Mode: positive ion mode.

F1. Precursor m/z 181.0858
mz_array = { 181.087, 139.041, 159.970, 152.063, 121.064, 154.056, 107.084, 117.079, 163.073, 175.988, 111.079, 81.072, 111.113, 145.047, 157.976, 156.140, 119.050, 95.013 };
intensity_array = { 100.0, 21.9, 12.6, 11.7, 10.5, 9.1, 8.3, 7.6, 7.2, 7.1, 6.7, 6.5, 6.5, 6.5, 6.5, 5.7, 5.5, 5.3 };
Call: C10H13O3+; most likely C10H12O3 as [M+H]+. No structure assigned. Observed at 315 s.

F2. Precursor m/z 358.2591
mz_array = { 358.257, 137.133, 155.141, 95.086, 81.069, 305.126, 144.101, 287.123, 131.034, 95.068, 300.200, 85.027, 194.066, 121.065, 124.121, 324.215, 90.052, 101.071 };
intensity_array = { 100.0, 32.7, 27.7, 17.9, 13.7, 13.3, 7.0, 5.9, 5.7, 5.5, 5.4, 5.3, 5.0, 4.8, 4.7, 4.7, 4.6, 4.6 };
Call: Ion formula probably C19H36NO5+. This scan alone may not settle the call. Observed at 314 s.

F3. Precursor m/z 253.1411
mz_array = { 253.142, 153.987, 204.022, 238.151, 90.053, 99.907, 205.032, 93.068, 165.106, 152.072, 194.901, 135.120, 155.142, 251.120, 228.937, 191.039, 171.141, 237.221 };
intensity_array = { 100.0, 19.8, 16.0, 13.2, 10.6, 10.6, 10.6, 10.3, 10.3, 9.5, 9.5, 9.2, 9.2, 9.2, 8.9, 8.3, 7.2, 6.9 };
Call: Ion formula C12H22NaO4+; adduct and structure open. Another ion of the same compound would help confirm this. Observed at 315 s.

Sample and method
Sample origin: Homo sapiens
Mass spectrometer: maXis 4G
Preparation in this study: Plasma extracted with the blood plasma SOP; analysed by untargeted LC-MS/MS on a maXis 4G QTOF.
Clinical group: healthy
Material: blood plasma
Dataset: Nobel twin study blood plasma
